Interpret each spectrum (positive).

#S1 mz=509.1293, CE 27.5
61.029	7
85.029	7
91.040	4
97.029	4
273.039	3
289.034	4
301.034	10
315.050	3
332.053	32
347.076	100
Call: Tentatively COc1cc(-c2oc3c(OC)c(OC4OC(CO)C(O)C(O)C4O)cc(O)c3c(=O)c2O)ccc1O or a related isomer (C23H24O13, [M+H]+). Likely class: Flavonoids.
Annotated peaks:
  347.076 C17H15O8+
  332.053 C16H12O8+•
  301.034 C15H9O7+
  85.029 C4H5O2+
  61.029 C2H5O2+

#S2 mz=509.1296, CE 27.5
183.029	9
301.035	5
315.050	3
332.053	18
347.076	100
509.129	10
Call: Tentatively COc1cc(-c2oc3c(OC)c(OC4OC(CO)C(O)C(O)C4O)cc(O)c3c(=O)c2O)ccc1O or a related isomer (C23H24O13, [M+H]+). Likely class: Flavonoids.
Annotated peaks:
  509.129 C23H25O13+ precursor
  347.076 C17H15O8+
  332.053 C16H12O8+•
  301.035 C15H9O7+
  183.029 C8H7O5+

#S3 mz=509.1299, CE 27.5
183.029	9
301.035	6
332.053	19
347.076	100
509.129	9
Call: Tentatively COc1cc(-c2oc3c(OC)c(OC4OC(CO)C(O)C(O)C4O)cc(O)c3c(=O)c2O)ccc1O or a related isomer (C23H24O13, [M+H]+). Likely class: Flavonoids.
Annotated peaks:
  509.129 C23H25O13+ precursor
  347.076 C17H15O8+
  332.053 C16H12O8+•
  301.035 C15H9O7+
  183.029 C8H7O5+

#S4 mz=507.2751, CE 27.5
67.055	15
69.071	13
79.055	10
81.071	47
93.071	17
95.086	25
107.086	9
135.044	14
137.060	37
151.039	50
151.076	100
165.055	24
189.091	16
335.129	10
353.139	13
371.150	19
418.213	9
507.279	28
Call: Tentative composition C31H39O6+.
Annotated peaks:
  507.279 C31H39O6+ precursor
  371.150 C21H23O6+
  353.139 C21H21O5+
  335.129 C21H19O4+
  189.091 C12H13O2+
  165.055 C9H9O3+
  151.076 C9H11O2+
  151.039 C8H7O3+
  137.060 C8H9O2+
  135.044 C8H7O2+
  107.086 C8H11+
  95.086 C7H11+
  93.071 C7H9+
  81.071 C6H9+
  79.055 C6H7+
  69.071 C5H9+
  67.055 C5H7+

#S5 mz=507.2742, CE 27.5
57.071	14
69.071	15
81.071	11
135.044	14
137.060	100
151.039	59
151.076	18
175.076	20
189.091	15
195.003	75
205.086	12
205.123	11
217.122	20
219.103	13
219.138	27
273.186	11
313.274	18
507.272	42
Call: C31H39O6+; most likely C31H38O6 as [M+H]+. No structure assigned.
Annotated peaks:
  507.272 C31H39O6+ precursor
  273.186 C18H25O2+
  219.138 C14H19O2+
  219.103 C13H15O3+
  217.122 C14H17O2+
  205.123 C13H17O2+
  205.086 C12H13O3+
  189.091 C12H13O2+
  175.076 C11H11O2+
  151.076 C9H11O2+
  151.039 C8H7O3+
  137.060 C8H9O2+
  135.044 C8H7O2+
  81.071 C6H9+
  69.071 C5H9+
  57.071 C4H9+
Possible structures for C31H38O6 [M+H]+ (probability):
  COc1ccc(CCC(=O)C2=C(O)C(CC=C(C)C)=C3OC(C)(C)C=CC3(CC=C(C)C)C2=O)cc1O: 0.47
  other: 0.53

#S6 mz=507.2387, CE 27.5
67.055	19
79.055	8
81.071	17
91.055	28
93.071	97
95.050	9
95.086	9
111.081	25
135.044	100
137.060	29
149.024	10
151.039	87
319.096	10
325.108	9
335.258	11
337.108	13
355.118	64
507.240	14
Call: Ranked ion formulas (unconfirmed): C30H35O7+, score 0.74. If C30H35O7+: fragment formulas: 355.118 C20H19O6+, 337.108 C20H17O5+, 325.108 C19H17O5+, 319.096 C20H15O4+, 151.039 C8H7O3+, 149.024 C8H5O3+, 137.060 C8H9O2+, 135.044 C8H7O2+, 111.081 C7H11O+, 95.086 C7H11+, 95.050 C6H7O+, 93.071 C7H9+, 91.055 C7H7+, 81.071 C6H9+, 79.055 C6H7+, 67.055 C5H7+. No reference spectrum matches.

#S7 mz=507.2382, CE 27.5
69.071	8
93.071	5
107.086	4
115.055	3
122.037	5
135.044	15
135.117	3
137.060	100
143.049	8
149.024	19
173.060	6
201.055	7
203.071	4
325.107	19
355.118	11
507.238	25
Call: Ranked ion formulas (unconfirmed): C30H35O7+, score 0.82. If C30H35O7+: main product ions: 355.118 C20H19O6+, 325.107 C19H17O5+, 203.071 C12H11O3+, 201.055 C12H9O3+, 173.060 C11H9O2+, 149.024 C8H5O3+, 143.049 C10H7O+, 137.060 C8H9O2+, 135.044 C8H7O2+, 93.071 C7H9+, 69.071 C5H9+. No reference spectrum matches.

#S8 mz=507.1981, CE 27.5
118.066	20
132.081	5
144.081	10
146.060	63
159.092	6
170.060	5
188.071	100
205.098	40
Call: Ranked ion formulas (unconfirmed): C24H31N2O10+, score 0.65. If C24H31N2O10+: peaks explained: 205.098 C11H13N2O2+, 188.071 C11H10NO2+, 170.060 C11H8NO+, 159.092 C10H11N2+, 146.060 C9H8NO+, 144.081 C10H10N+, 132.081 C9H10N+, 118.066 C8H8N+. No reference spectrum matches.

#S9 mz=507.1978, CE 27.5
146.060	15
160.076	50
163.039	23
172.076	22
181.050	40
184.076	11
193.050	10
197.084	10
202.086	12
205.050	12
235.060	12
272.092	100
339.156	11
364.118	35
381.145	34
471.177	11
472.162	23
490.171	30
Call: Tentative composition C24H31N2O10+.
Annotated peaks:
  490.171 C24H28NO10+ loss of NH3
  472.162 C24H26NO9+ loss of H2O + NH3
  471.177 C24H27N2O8+ loss of 2 H2O
  381.145 C21H21N2O5+
  364.118 C21H18NO5+
  339.156 C16H23N2O6+
  272.092 C15H14NO4+
  235.060 C12H11O5+
  205.050 C11H9O4+
  202.086 C12H12NO2+
  197.084 C13H11NO+•
  193.050 C10H9O4+
  184.076 C12H10NO+
  181.050 C9H9O4+
  172.076 C11H10NO+
  163.039 C9H7O3+
  160.076 C10H10NO+
  146.060 C9H8NO+

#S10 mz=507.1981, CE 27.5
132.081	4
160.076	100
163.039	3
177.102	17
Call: Ranked ion formulas (unconfirmed): C24H31N2O10+, score 0.62. If C24H31N2O10+: main product ions: 177.102 C10H13N2O+, 160.076 C10H10NO+, 132.081 C9H10N+. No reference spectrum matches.

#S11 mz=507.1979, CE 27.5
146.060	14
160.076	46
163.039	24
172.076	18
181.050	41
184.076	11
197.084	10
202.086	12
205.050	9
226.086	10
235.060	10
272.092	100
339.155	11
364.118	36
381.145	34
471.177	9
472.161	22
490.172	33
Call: Tentative composition C24H31N2O10+.
Annotated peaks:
  490.172 C24H28NO10+ loss of NH3
  472.161 C24H26NO9+ loss of H2O + NH3
  471.177 C24H27N2O8+ loss of 2 H2O
  381.145 C21H21N2O5+
  364.118 C21H18NO5+
  339.155 C16H23N2O6+
  272.092 C15H14NO4+
  235.060 C12H11O5+
  226.086 C14H12NO2+
  205.050 C11H9O4+
  202.086 C12H12NO2+
  197.084 C13H11NO+•
  184.076 C12H10NO+
  181.050 C9H9O4+
  172.076 C11H10NO+
  163.039 C9H7O3+
  160.076 C10H10NO+
  146.060 C9H8NO+

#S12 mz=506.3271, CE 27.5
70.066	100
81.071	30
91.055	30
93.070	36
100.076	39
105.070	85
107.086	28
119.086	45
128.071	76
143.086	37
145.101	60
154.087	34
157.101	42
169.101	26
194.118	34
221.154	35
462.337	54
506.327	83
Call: Mass differences fit CO2 to 462.337. Small ions: 169.101 C13H13+, 157.101 C12H13+, 154.087 C8H12NO2+, 145.101 C11H13+, 143.086 C11H11+, 128.071 C6H10NO2+, 119.086 C9H11+, 107.086 C8H11+, 105.070 C8H9+, 100.076 C5H10NO+, 93.070 C7H9+, 91.055 C7H7+, 81.071 C6H9+. Commonly read as 91.055 (benzyl or tropylium), though other structures fit. Formula: undetermined. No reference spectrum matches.

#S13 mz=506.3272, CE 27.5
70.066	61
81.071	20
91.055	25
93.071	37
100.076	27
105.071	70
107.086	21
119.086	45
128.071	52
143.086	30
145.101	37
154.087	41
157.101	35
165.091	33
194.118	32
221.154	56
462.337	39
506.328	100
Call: Small ions: 157.101 C12H13+, 154.087 C8H12NO2+, 145.101 C11H13+, 143.086 C11H11+, 128.071 C6H10NO2+, 119.086 C9H11+, 107.086 C8H11+, 105.071 C8H9+, 100.076 C5H10NO+, 93.071 C7H9+, 91.055 C7H7+. Commonly read as 91.055 (benzyl or tropylium), though other structures fit. Formula: undetermined. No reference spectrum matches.

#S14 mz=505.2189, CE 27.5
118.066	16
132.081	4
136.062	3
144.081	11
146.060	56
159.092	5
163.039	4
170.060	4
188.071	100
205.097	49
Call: Ranked ion formulas (unconfirmed): C25H33N2O9+, score 0.50; C26H37N2O4S2+, score 0.10. If C25H33N2O9+: fragments: 205.097 C11H13N2O2+, 188.071 C11H10NO2+, 159.092 C10H11N2+, 146.060 C9H8NO+, 144.081 C10H10N+, 118.066 C8H8N+. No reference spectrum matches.

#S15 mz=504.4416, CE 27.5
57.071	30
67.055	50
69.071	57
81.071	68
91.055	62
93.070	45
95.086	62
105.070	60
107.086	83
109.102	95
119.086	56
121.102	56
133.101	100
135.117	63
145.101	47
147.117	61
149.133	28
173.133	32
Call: C32H58NO3+; most likely C32H54O3 as [M+NH4]+. No structure assigned.
Annotated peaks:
  173.133 C13H17+
  149.133 C11H17+
  147.117 C11H15+
  145.101 C11H13+
  135.117 C10H15+
  133.101 C10H13+
  121.102 C9H13+
  119.086 C9H11+
  109.102 C8H13+
  107.086 C8H11+
  105.070 C8H9+
  95.086 C7H11+
  93.070 C7H9+
  91.055 C7H7+
  81.071 C6H9+
  69.071 C5H9+
  67.055 C5H7+
  57.071 C4H9+

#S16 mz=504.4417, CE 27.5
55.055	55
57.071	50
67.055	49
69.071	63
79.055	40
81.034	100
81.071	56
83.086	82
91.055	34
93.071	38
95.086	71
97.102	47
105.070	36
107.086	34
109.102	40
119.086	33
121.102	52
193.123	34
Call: C32H58NO3+; most likely C32H54O3 as [M+NH4]+. No structure assigned.
Annotated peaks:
  193.123 C12H17O2+
  121.102 C9H13+
  119.086 C9H11+
  109.102 C8H13+
  107.086 C8H11+
  105.070 C8H9+
  97.102 C7H13+
  95.086 C7H11+
  93.071 C7H9+
  91.055 C7H7+
  83.086 C6H11+
  81.071 C6H9+
  81.034 C5H5O+
  79.055 C6H7+
  69.071 C5H9+
  67.055 C5H7+
  57.071 C4H9+
  55.055 C4H7+

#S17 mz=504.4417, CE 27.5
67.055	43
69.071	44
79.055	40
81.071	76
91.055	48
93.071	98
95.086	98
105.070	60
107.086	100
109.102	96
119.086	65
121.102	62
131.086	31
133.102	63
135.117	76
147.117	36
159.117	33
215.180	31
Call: C32H58NO3+; most likely C32H54O3 as [M+NH4]+. No structure assigned.
Annotated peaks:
  215.180 C16H23+
  159.117 C12H15+
  147.117 C11H15+
  135.117 C10H15+
  133.102 C10H13+
  131.086 C10H11+
  121.102 C9H13+
  119.086 C9H11+
  109.102 C8H13+
  107.086 C8H11+
  105.070 C8H9+
  95.086 C7H11+
  93.071 C7H9+
  91.055 C7H7+
  81.071 C6H9+
  79.055 C6H7+
  69.071 C5H9+
  67.055 C5H7+

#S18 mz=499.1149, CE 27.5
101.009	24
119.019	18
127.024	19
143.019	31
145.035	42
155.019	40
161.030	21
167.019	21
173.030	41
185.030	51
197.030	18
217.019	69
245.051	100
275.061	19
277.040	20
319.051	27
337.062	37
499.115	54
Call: Mass differences fit C6H10O5 to 337.062, C6H12O6 to 319.051. Ranked ion formulas (unconfirmed): C22H24N2NaO8S+, score 0.22. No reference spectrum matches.

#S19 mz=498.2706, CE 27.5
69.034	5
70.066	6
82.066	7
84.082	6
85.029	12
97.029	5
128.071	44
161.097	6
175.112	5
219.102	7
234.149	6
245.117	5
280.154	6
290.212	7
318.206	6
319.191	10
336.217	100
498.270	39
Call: Tentative composition C25H40NO9+.
Annotated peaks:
  498.270 C25H40NO9+ precursor
  336.217 C19H30NO4+
  319.191 C19H27O4+
  290.212 C18H28NO2+
  280.154 C15H22NO4+
  245.117 C15H17O3+
  234.149 C14H20NO2+
  219.102 C13H15O3+
  175.112 C12H15O+
  161.097 C11H13O+
  128.071 C6H10NO2+
  97.029 C5H5O2+
  85.029 C4H5O2+
  84.082 C5H10N+
  82.066 C5H8N+
  70.066 C4H8N+
  69.034 C4H5O+

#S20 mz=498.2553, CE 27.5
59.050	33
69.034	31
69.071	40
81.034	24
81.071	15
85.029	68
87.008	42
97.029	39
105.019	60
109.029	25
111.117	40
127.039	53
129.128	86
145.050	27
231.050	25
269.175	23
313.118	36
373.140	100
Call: C21H40NO12+; most likely C21H36O12 as [M+NH4]+. No structure assigned.
Annotated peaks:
  269.175 C15H25O4+
  231.050 C9H11O7+
  145.050 C6H9O4+
  129.128 C8H17O+
  127.039 C6H7O3+
  111.117 C8H15+
  109.029 C6H5O2+
  105.019 C3H5O4+
  97.029 C5H5O2+
  87.008 C3H3O3+
  85.029 C4H5O2+
  81.071 C6H9+
  81.034 C5H5O+
  69.071 C5H9+
  69.034 C4H5O+
  59.050 C3H7O+

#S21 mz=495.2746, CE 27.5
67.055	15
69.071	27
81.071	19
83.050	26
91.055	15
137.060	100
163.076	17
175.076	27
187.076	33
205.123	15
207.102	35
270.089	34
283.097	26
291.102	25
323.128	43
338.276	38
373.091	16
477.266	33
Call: Tentatively COc1cc(C2OCC3C(c4ccc(OCC=C(C)C)c(OC)c4)OCC23)ccc1OCC=C(C)C or a related isomer (C30H38O6, [M+H]+).
Annotated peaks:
  477.266 C30H37O5+ loss of H2O
  323.128 C20H19O4+
  291.102 C19H15O3+
  283.097 C17H15O4+
  270.089 C16H14O4+•
  207.102 C12H15O3+
  205.123 C13H17O2+
  187.076 C12H11O2+
  175.076 C11H11O2+
  163.076 C10H11O2+
  137.060 C8H9O2+
  91.055 C7H7+
  83.050 C5H7O+
  81.071 C6H9+
  69.071 C5H9+
  67.055 C5H7+
Possible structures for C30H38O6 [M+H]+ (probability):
  COc1cc(C2OCC3C(c4ccc(OCC=C(C)C)c(OC)c4)OCC23)ccc1OCC=C(C)C: 0.39
  COc1cc(C2OCC3C(c4ccc(OCC=C(C)CCC=C(C)C)c(OC)c4)OCC23)ccc1O (in silico): 0.08
  other: 0.53

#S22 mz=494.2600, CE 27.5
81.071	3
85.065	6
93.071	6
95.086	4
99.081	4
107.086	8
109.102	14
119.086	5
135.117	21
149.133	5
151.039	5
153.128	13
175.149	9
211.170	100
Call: C22H40NO11+; most likely C22H36O11 as [M+NH4]+. No structure assigned.
Annotated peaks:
  211.170 C13H23O2+
  175.149 C13H19+
  153.128 C10H17O+
  151.039 C8H7O3+
  149.133 C11H17+
  135.117 C10H15+
  119.086 C9H11+
  109.102 C8H13+
  107.086 C8H11+
  93.071 C7H9+
  85.065 C5H9O+

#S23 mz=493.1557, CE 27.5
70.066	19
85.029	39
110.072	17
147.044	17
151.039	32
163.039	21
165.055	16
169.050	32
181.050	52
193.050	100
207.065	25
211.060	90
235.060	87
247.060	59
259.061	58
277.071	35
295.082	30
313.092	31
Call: Mass differences fit C6H12O6 to 313.092, C12H20O10 to 169.050. Small ions: 169.050 C8H9O4+, 110.072 C5H8N3+, 85.029 C4H5O2+. Commonly read as 110.072 (histidine immonium), though other structures fit. Formula: undetermined. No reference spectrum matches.

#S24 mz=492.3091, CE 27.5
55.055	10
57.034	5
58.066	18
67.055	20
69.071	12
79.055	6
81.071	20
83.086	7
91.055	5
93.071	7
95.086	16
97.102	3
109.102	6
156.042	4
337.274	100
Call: C24H47NO7P+; most likely C24H46NO7P as [M+H]+. No structure assigned. Likely class: Glycerophospholipids.
Annotated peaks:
  337.274 C21H37O3+
  109.102 C8H13+
  95.086 C7H11+
  93.071 C7H9+
  91.055 C7H7+
  83.086 C6H11+
  81.071 C6H9+
  79.055 C6H7+
  69.071 C5H9+
  67.055 C5H7+
  58.066 C3H8N+
  57.034 C3H5O+
  55.055 C4H7+
Possible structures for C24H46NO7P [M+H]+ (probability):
  CCCCCC=CCC=CCCCCCCCC(=O)OC(CO)COP(=O)(O)OCCNC (in silico): 0.09
  CCCCCC=CCC=CCCCCCCCC(=O)OCC(O)COP(=O)(O)OCCNC (in silico): 0.06
  other: 0.85

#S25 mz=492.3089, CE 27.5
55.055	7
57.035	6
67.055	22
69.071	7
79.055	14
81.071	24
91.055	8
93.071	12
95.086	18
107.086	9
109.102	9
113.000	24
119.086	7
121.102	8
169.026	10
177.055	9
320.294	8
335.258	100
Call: Tentative composition C24H47NO7P+.
Annotated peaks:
  335.258 C21H35O3+
  177.055 C10H9O3+
  169.026 C4H10O5P+
  121.102 C9H13+
  119.086 C9H11+
  113.000 CH6O4P+
  109.102 C8H13+
  107.086 C8H11+
  95.086 C7H11+
  93.071 C7H9+
  91.055 C7H7+
  81.071 C6H9+
  79.055 C6H7+
  69.071 C5H9+
  67.055 C5H7+
  57.035 C3H5O+
  55.055 C4H7+

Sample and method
Study organism: Zanthoxylum armatum
MS platform: Q Exactive
Title: Reference metabolome of Zanthoxylum armatum, several tissues, redundant spectra removed
